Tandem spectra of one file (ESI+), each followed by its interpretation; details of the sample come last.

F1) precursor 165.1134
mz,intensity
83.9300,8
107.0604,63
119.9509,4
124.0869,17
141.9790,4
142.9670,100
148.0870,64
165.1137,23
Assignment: Mass differences fit NH3 to 148.0870. Likely formula C8H12N4 ([M+H]+, ion C8H13N4+). (p = 0.82). Elutes at 0.1 min.
Ranked candidates for C8H12N4 [M+H]+: 5-ethanimidoyl-2,6-dimethylpyrimidin-4-amine, CC(=N)c1c(C)nc(C)nc1N: 15%; something else: 85%

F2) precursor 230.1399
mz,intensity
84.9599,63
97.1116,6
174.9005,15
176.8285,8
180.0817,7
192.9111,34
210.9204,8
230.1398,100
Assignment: Reads as inorganic or metal-containing ion. (p = 0.80). Elutes at 0.1 min.

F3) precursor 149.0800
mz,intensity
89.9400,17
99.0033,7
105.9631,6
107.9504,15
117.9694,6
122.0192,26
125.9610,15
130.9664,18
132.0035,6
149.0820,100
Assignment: No annotation. Elutes at 0.3 min.

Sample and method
Mass spectrometer: Q Exactive
This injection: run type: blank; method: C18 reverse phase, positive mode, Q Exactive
Data set: ONR Primary - Stool
